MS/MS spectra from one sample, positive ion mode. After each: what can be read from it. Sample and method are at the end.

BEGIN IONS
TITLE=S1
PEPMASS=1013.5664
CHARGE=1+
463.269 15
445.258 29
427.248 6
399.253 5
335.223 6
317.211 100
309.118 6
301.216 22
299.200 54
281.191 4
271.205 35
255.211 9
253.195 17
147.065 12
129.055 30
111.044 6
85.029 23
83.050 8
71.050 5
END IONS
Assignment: Fragments with one fitting formula: 129.055 C6H9O3+, 111.044 C6H7O2+, 85.029 C4H5O2+, 83.050 C5H7O+. It comes off at 4.7 min.

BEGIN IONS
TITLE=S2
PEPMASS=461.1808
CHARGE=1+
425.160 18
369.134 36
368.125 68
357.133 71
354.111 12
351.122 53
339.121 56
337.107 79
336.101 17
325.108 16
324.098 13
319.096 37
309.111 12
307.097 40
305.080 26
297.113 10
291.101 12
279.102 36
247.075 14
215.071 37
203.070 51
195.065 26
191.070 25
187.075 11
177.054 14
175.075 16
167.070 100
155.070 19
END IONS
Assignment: C24H29O9+; most likely C24H28O9 as [M+H]+. No structure assigned. (p = 0.88). It comes off at 5.2 min.
Peaks:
- 425.160 C24H25O7+ loss of 2 H2O
- 369.134 C21H21O6+ loss of C3H8O3
- 368.125 C21H20O6+•
- 357.133 C20H21O6+ loss of C4H8O3
- 354.111 C20H18O6+•
- 351.122 C21H19O5+ loss of C3H10O4
- 339.121 C20H19O5+ loss of C4H10O4
- 325.108 C19H17O5+ loss of C5H12O4
- 324.098 C19H16O5+•
- 309.111 C19H17O4+ loss of C5H12O5
- 297.113 C18H17O4+ loss of C6H12O5
- 279.102 C18H15O3+ loss of C6H14O6
- 247.075 C17H11O2+
- 215.071 C13H11O3+
- 203.070 C12H11O3+
- 195.065 C10H11O4+
- 191.070 C11H11O3+
- 187.075 C12H11O2+
- 177.054 C10H9O3+
- 175.075 C11H11O2+
- 167.070 C9H11O3+
- 155.070 C8H11O3+

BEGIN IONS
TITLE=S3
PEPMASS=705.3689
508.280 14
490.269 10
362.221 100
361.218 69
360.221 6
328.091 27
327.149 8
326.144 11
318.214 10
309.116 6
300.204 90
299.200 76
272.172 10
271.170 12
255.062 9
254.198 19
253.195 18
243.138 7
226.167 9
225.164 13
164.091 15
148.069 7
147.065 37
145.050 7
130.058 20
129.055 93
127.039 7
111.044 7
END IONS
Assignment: Fragments with one fitting formula: 127.039 C6H7O3+, 111.044 C6H7O2+. It comes off at 4.6 min.

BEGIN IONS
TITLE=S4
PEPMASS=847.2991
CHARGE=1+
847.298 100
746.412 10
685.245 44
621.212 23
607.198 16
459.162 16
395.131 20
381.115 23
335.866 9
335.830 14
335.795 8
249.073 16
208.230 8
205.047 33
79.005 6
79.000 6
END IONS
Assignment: Best ion formula, uncertain: C40H48N4NaO15+. This ion alone may not settle the call. (p = 0.62). It comes off at 4.9 min.
Peaks:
- 847.298 precursor
- 607.198 C27H36NaO14+
- 79.005 C4HNO+•

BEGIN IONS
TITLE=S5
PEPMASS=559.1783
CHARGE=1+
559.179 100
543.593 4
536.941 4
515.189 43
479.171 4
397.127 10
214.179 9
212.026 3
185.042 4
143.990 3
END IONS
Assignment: Best ion formula, uncertain: C26H32NaO12+. (p = 0.81). It comes off at 4.9 min.
Peaks:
- 559.179 precursor
- 515.189 C25H32NaO10+ loss of CO2
- 397.127 C20H22NaO7+ loss of C6H10O5
- 185.042 C6H10NaO5+

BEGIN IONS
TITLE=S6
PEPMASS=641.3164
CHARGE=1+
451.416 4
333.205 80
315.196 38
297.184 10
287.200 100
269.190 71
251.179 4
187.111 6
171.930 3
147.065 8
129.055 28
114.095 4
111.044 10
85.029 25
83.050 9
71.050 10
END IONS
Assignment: C32H49O13+; most likely C32H48O13 as [M+H]+. No structure assigned. Class: Prenol lipids. (p = 0.87). It comes off at 4.6 min.
Peaks:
- 333.205 C20H29O4+
- 315.196 C20H27O3+
- 297.184 C20H25O2+
- 287.200 C19H27O2+
- 269.190 C19H25O+
- 251.179 C19H23+
- 187.111 C13H15O+
- 147.065 C6H11O4+
- 129.055 C6H9O3+
- 111.044 C6H7O2+
- 85.029 C4H5O2+
- 83.050 C5H7O+
- 71.050 C4H7O+

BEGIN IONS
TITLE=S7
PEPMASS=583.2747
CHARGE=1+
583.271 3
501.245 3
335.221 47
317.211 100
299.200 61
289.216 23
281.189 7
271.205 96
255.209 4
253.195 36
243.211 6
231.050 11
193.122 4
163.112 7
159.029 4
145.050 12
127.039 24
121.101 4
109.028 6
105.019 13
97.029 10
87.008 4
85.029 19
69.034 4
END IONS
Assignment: Best ion formula, uncertain: C29H43O12+. (p = 0.66). It comes off at 4.9 min.
Peaks:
- 583.271 precursor
- 335.221 C20H31O4+
- 317.211 C20H29O3+
- 299.200 C20H27O2+
- 289.216 C19H29O2+
- 281.189 C20H25O+
- 271.205 C19H27O+
- 253.195 C19H25+
- 243.211 C18H27+
- 231.050 C9H11O7+
- 193.122 C12H17O2+
- 163.112 C11H15O+
- 145.050 C6H9O4+
- 127.039 C6H7O3+
- 121.101 C9H13+
- 109.028 C6H5O2+
- 105.019 C3H5O4+
- 97.029 C5H5O2+
- 85.029 C4H5O2+

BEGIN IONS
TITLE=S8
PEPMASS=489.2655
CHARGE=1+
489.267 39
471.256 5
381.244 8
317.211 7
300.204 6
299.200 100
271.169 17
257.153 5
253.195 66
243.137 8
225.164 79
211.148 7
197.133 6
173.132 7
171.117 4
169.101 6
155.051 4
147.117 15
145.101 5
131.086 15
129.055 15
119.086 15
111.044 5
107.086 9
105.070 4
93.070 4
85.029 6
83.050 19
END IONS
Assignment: Fragments with one fitting formula: 173.132 C13H17+, 169.101 C13H13+, 147.117 C11H15+, 145.101 C11H13+, 131.086 C10H11+, 119.086 C9H11+, 107.086 C8H11+, 85.029 C4H5O2+, 83.050 C5H7O+. Ranked ion formulas (unconfirmed): C31H37O5+ 0.40; C28H41O5S+ 0.13. It comes off at 4.6 min.

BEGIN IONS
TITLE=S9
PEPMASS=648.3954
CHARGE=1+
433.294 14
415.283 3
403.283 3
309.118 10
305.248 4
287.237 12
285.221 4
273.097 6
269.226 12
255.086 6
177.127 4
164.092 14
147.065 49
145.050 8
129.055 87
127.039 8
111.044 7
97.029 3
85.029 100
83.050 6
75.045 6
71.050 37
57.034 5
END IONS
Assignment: [M+NH4]+ of C32H54O12; a weak lead is CC1OC(OC2C(OCC3(C)CCCC4(C)C3CCC35CC(CCC34)C(O)(CO)C5)OC(CO)C(O)C2O)C(O)C(O)C1O or something close to it. Class: Prenol lipids. (p = 0.51). It comes off at 5.3 min.
Structure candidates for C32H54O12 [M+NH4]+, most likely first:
- CC1OC(OC2C(OCC3(C)CCCC4(C)C3CCC35CC(CCC34)C(O)(CO)C5)OC(CO)C(O)C2O)C(O)C(O)C1O, p=22%
- not listed, p=78%
Peaks:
- 309.118 C12H21O9+
- 287.237 C20H31O+
- 273.097 C12H17O7+
- 269.226 C20H29+
- 255.086 C12H15O6+
- 164.092 C6H14NO4+
- 147.065 C6H11O4+
- 145.050 C6H9O4+
- 129.055 C6H9O3+
- 127.039 C6H7O3+
- 111.044 C6H7O2+
- 85.029 C4H5O2+
- 83.050 C5H7O+
- 75.045 C3H7O2+
- 71.050 C4H7O+
- 57.034 C3H5O+

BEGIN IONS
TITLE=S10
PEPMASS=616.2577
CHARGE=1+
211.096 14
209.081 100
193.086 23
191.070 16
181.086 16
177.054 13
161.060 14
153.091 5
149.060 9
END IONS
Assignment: [M+NH4]+ of C28H38O14; a weak lead is COc1cc(C=CCO)cc(OC)c1OC(CO)C(O)c1cc(OC)c(OC2OC(CO)C(O)C(O)C2O)c(OC)c1 or something close to it. Class: Lignan glycosides. (p = 0.52). It comes off at 4.5 min.
Structure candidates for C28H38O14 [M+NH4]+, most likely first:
- COc1cc(C=CCO)cc(OC)c1OC(CO)C(O)c1cc(OC)c(OC2OC(CO)C(O)C(O)C2O)c(OC)c1, p=11%
- COc1cc(C(O)C(COC2OC(CO)C(O)C(O)C2O)Oc2c(OC)cc(C=CCO)cc2OC)cc(OC)c1O, p=9%
- COc1cc(C(O)C(CO)Oc2c(OC)cc(C=CCOC3OC(CO)C(O)C(O)C3O)cc2OC)cc(OC)c1O, p=4%
- COc1cc(C(O)C(COC2C(O)OC(CO)C(O)C2O)Oc2c(OC)cc(C=CCO)cc2OC)cc(OC)c1O, p=3%
- not listed, p=73%
Peaks:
- 211.096 C11H15O4+
- 209.081 C11H13O4+
- 193.086 C11H13O3+
- 191.070 C11H11O3+
- 181.086 C10H13O3+
- 177.054 C10H9O3+
- 161.060 C10H9O2+
- 153.091 C9H13O2+
- 149.060 C9H9O2+

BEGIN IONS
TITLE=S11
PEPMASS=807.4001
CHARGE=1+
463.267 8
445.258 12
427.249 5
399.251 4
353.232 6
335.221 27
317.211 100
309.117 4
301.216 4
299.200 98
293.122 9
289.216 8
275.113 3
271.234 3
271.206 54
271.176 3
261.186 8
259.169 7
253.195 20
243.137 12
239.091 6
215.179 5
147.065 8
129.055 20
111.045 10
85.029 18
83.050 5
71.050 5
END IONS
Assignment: C38H63O18+; most likely C38H62O18 as [M+H]+. No structure assigned. (p = 0.77). It comes off at 5.2 min.
Peaks:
- 445.258 C26H37O6+
- 427.249 C26H35O5+
- 353.232 C20H33O5+
- 335.221 C20H31O4+
- 317.211 C20H29O3+
- 299.200 C20H27O2+
- 293.122 C12H21O8+
- 289.216 C19H29O2+
- 271.206 C19H27O+
- 261.186 C17H25O2+
- 259.169 C17H23O2+
- 253.195 C19H25+
- 243.137 C16H19O2+
- 239.091 C12H15O5+
- 215.179 C16H23+
- 147.065 C6H11O4+
- 129.055 C6H9O3+
- 111.045 C6H7O2+
- 85.029 C4H5O2+
- 83.050 C5H7O+
- 71.050 C4H7O+

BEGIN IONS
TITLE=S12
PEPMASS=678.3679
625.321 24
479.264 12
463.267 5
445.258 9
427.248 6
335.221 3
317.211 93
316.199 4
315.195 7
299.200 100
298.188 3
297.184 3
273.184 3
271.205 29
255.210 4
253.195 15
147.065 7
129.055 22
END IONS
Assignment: C32H56NO14+; most likely C32H52O14 as [M+NH4]+. No structure assigned. Class: Prenol lipids. (p = 0.88). It comes off at 4.4 min.
Peaks:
- 625.321 C32H49O12+ loss of 2 H2O + NH3
- 317.211 C20H29O3+
- 315.195 C20H27O3+
- 299.200 C20H27O2+
- 271.205 C19H27O+
- 255.210 C19H27+
- 253.195 C19H25+
- 147.065 C6H11O4+
- 129.055 C6H9O3+

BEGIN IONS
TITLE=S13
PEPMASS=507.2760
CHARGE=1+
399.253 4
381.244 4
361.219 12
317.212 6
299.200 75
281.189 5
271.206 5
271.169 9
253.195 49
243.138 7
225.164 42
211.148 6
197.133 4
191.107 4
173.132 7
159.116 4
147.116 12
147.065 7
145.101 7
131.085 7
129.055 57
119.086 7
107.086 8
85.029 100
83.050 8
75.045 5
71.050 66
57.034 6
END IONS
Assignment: Mass differences fit C6H10O4 to 361.219. Ranked ion formulas (unconfirmed): C31H39O6+ 0.57; C28H43O6S+ 0.11. If C31H39O6+: main product ions: 399.253 C25H35O4+, 381.244 C25H33O3+, 317.212 C20H29O3+, 299.200 C20H27O2+, 281.189 C20H25O+, 271.206 C19H27O+, 271.169 C18H23O2+, 253.195 C19H25+, 243.138 C16H19O2+, 225.164 C17H21+, 211.148 C16H19+, 197.133 C15H17+, 191.107 C12H15O2+, 173.132 C13H17+, 159.116 C12H15+, 147.116 C11H15+, 147.065 C6H11O4+, 145.101 C11H13+, 131.085 C10H11+, 129.055 C6H9O3+, 119.086 C9H11+, 107.086 C8H11+, 85.029 C4H5O2+, 83.050 C5H7O+, 75.045 C3H7O2+, 71.050 C4H7O+, 57.034 C3H5O+. It comes off at 4.6 min.

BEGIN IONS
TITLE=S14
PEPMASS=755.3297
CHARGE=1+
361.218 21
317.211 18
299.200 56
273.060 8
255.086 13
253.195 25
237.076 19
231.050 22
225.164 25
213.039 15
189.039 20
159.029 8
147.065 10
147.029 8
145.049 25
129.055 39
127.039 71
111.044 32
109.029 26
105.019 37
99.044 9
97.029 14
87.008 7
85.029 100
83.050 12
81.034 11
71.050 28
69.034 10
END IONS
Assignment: Fragments with one fitting formula: 129.055 C6H9O3+, 127.039 C6H7O3+, 111.044 C6H7O2+, 109.029 C6H5O2+, 105.019 C3H5O4+, 99.044 C5H7O2+, 97.029 C5H5O2+, 87.008 C3H3O3+, 85.029 C4H5O2+, 83.050 C5H7O+, 81.034 C5H5O+, 71.050 C4H7O+, 69.034 C4H5O+. Ranked ion formulas (unconfirmed): C33H55O19+ 0.21; C40H51O14+ 0.11. It comes off at 4.8 min.

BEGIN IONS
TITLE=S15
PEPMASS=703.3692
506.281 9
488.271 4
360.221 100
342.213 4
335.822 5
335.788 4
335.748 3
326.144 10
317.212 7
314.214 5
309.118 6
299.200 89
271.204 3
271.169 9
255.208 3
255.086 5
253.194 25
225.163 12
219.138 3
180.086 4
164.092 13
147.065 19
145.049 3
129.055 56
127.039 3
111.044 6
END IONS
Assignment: Best ion formula, uncertain: C36H56NaO12+. This ion alone may not settle the call. (p = 0.69). It comes off at 4.6 min.
Peaks:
- 317.212 C20H29O3+
- 309.118 C12H21O9+
- 299.200 C20H27O2+
- 271.169 C18H23O2+
- 255.086 C12H15O6+
- 253.194 C19H25+
- 147.065 C6H11O4+
- 129.055 C6H9O3+
- 111.044 C6H7O2+

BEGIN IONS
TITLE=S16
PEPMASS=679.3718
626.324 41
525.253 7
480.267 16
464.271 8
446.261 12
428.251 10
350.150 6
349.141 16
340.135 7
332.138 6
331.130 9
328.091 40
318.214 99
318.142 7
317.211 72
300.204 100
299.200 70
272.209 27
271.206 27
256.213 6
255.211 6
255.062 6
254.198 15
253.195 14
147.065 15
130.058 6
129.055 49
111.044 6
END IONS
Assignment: Best ion formula, uncertain: C32H56NO14+. What was isolated is the M+1 isotope of that ion. It comes off at 4.4 min.

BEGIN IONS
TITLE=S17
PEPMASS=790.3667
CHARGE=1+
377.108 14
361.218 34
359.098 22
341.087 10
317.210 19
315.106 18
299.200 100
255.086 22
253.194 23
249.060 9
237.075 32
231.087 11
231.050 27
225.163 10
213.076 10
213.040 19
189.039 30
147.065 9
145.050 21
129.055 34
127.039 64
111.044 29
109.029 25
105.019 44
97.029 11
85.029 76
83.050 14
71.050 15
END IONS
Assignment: Fragments with one fitting formula: 129.055 C6H9O3+, 127.039 C6H7O3+, 111.044 C6H7O2+, 109.029 C6H5O2+, 105.019 C3H5O4+, 97.029 C5H5O2+, 85.029 C4H5O2+, 83.050 C5H7O+, 71.050 C4H7O+. It comes off at 4.8 min.

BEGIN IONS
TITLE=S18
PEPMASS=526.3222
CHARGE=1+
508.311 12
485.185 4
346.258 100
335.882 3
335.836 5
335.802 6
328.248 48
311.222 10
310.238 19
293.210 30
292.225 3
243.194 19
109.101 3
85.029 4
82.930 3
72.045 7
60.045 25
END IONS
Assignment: Best ion formula, uncertain: C24H48NO11+. (p = 0.90). It comes off at 4.6 min.
Structure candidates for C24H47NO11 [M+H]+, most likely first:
- CCCCCCCCCCCCNC(=O)C(O)C(O)C(OC1OC(CO)C(O)C(O)C1O)C(O)CO, p=6%
- CCCCCCCCCCCCNC1(CO)OC(OC2C(CO)OC(O)C(O)C2O)C(O)C(O)C1O, p=5%
- CCCCCCCCCCCCC1(CO)OC(OC2C(CO)OC(O)C(O)C2O)C(O)C(O)C1(N)O, p=4%
- OCC1NC(C(O)CCCCCCCC(O)CCCCOC2OC(CO)C(O)C(O)C2O)C(O)C1O (in silico), p=3%
- not listed, p=82%
Peaks:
- 508.311 C24H46NO10+ loss of H2O
- 346.258 C18H36NO5+ loss of C6H12O6
- 328.248 C18H34NO4+ loss of C6H14O7
- 72.045 C3H6NO+
- 60.045 C2H6NO+

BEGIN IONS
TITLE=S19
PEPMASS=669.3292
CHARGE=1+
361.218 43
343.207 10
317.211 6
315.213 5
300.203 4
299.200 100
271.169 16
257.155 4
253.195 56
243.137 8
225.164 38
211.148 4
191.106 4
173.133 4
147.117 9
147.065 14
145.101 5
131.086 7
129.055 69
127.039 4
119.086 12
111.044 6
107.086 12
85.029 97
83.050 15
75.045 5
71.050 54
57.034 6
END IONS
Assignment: Fragments with one fitting formula: 147.117 C11H15+, 131.086 C10H11+, 119.086 C9H11+, 111.044 C6H7O2+, 107.086 C8H11+, 85.029 C4H5O2+, 83.050 C5H7O+, 71.050 C4H7O+, 57.034 C3H5O+. Ranked ion formulas (unconfirmed): C37H49O11+ 0.22. It comes off at 4.6 min.

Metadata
Species: Stokesia
Mass spectrometer: Orbitrap Fusion
Setting: botanical garden, adult live plants
Material: stem
Dataset: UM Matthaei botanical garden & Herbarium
Keywords: Plant peptides
Repository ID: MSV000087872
